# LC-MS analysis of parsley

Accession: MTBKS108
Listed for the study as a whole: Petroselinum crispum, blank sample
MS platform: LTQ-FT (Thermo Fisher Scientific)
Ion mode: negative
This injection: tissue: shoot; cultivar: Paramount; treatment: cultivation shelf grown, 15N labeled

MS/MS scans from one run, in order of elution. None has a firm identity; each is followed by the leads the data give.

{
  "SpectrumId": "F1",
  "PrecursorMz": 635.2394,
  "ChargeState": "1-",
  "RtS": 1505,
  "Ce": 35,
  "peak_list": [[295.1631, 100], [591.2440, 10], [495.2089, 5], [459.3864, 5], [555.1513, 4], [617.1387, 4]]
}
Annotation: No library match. Ranked ion formulas (unconfirmed): C37H35N2O8- (47% of fragment height).

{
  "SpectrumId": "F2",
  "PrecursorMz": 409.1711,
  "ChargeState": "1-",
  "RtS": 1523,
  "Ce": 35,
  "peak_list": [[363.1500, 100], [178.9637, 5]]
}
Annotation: Ion formula C17H29O11-; adduct and structure open. This scan alone may not settle the call. Much of the strong signal is not assigned to this ion.

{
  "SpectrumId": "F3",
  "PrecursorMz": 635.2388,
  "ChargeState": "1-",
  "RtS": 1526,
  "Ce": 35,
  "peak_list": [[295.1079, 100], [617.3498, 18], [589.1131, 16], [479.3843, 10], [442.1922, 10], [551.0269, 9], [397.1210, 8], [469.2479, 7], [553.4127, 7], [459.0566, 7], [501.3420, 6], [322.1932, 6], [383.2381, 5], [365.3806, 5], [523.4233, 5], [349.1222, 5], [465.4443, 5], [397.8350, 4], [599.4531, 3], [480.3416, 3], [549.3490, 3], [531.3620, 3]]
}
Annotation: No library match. Ranked ion formulas (unconfirmed): C37H35N2O8- (42% of fragment height).

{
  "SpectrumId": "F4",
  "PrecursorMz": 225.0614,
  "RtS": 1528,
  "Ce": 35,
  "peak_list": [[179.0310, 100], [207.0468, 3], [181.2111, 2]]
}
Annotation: Ion formula probably C7H13O8-. This scan alone may not settle the call. Much of the strong signal is not assigned to this ion.

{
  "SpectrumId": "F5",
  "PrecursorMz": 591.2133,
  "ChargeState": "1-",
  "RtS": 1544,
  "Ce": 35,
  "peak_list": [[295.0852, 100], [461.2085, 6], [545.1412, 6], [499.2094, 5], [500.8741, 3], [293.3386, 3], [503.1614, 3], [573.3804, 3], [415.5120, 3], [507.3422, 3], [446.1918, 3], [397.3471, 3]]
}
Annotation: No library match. Ranked ion formulas (unconfirmed): C27H35N4O9S- (60% of fragment height).

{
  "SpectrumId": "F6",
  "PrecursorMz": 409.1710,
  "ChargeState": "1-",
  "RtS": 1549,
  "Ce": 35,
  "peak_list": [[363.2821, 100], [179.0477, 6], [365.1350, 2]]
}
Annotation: Ion formula probably C17H29O11-. This scan alone may not settle the call. Much of the strong signal is not assigned to this ion.

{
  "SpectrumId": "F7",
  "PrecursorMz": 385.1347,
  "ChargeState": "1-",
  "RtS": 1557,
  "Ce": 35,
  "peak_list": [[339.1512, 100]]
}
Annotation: Ion formula probably C14H25O12-. This scan alone may not settle the call. Much of the strong signal is not assigned to this ion.

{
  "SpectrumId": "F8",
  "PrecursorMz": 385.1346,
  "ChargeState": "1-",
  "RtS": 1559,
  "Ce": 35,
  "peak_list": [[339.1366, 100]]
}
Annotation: Ion formula probably C14H25O12-. This scan alone may not settle the call. Much of the strong signal is not assigned to this ion.

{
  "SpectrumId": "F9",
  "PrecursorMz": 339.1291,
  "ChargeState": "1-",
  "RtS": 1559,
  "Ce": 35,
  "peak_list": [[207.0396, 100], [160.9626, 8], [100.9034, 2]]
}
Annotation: Ion formula probably C13H23O10-. Another ion of the same compound would help confirm this. Much of the strong signal is not assigned to this ion.

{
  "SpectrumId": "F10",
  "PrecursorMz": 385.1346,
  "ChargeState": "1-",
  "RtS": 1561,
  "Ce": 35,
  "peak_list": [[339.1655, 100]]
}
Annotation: Ion formula probably C14H25O12-. This scan alone may not settle the call. Much of the strong signal is not assigned to this ion.

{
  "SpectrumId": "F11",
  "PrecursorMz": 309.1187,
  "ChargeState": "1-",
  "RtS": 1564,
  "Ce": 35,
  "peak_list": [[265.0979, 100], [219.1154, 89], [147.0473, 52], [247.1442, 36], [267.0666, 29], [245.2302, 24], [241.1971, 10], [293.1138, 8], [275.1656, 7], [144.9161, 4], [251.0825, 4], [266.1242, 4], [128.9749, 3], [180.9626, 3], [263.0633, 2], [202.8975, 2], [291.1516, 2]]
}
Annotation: Ion formula probably C12H21O9-. This scan alone may not settle the call. Much of the strong signal is not assigned to this ion.

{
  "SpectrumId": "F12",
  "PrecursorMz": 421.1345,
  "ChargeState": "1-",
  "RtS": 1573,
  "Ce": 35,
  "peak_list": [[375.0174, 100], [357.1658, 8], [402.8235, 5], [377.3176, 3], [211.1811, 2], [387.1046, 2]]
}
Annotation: Ion formula C17H25O12-; adduct and structure open. This scan alone may not settle the call. Much of the strong signal is not assigned to this ion.

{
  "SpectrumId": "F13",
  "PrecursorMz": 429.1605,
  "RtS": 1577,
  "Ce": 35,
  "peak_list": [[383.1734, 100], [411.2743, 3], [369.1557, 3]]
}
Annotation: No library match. Ranked ion formulas (unconfirmed): C21H25N4O4S- (72% of fragment height).

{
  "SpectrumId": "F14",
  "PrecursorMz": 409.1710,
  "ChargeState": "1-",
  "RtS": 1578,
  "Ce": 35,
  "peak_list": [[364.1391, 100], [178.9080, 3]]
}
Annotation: Ion formula probably C17H29O11-. This scan alone may not settle the call. (p = 0.89).
Annotated peaks: 364.1391: C15H24O10-•

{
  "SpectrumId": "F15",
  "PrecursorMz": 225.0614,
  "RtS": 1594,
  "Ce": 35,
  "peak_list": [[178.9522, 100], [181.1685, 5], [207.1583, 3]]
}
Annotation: Ion formula probably C7H13O8-. This scan alone may not settle the call. Much of the strong signal is not assigned to this ion.

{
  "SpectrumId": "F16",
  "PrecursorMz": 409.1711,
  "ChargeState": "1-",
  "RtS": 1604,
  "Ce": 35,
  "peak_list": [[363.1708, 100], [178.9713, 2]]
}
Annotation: Ion formula probably C17H29O11-. This scan alone may not settle the call.

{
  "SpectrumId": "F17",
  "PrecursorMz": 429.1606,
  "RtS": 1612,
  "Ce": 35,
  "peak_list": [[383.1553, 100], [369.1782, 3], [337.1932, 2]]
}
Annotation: Ion formula probably C16H29O13-. (p = 0.55).
Annotated peaks: 383.1553: C15H27O11- (CH2O2 lost)

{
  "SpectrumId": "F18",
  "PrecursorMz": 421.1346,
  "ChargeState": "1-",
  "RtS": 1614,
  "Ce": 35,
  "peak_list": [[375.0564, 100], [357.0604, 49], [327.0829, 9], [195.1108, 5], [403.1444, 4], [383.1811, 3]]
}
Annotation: Ion formula probably C17H25O12-. Another ion of the same compound would help confirm this. Much of the strong signal is not assigned to this ion.

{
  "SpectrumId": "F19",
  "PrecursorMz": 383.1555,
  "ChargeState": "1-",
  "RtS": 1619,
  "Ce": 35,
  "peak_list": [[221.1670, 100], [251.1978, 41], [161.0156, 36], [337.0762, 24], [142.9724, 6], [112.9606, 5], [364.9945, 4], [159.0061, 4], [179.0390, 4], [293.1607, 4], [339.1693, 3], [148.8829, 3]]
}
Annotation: Ion formula probably C15H27O11-. This scan alone may not settle the call. Much of the strong signal is not assigned to this ion.

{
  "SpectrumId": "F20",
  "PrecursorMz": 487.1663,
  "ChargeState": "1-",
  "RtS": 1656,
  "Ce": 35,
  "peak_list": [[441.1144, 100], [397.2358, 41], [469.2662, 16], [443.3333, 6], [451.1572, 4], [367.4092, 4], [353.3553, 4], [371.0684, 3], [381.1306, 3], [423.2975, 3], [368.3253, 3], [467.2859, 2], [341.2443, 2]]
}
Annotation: Ion formula probably C18H31O15-. Another ion of the same compound would help confirm this. Much of the strong signal is not assigned to this ion.

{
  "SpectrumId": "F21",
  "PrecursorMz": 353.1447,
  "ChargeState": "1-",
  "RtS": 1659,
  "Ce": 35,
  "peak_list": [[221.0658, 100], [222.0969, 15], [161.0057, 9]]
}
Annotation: Ion formula probably C14H25O10-. (p = 0.69).
Annotated peaks: 221.0658: C8H13O7-

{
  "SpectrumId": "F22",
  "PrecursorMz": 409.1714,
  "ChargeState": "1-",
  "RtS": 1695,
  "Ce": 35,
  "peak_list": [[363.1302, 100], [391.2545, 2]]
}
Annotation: Ion formula probably C17H29O11-. This scan alone may not settle the call. (p = 0.89).
Annotated peaks: 363.1302: C15H23O10- (C2H6O lost)
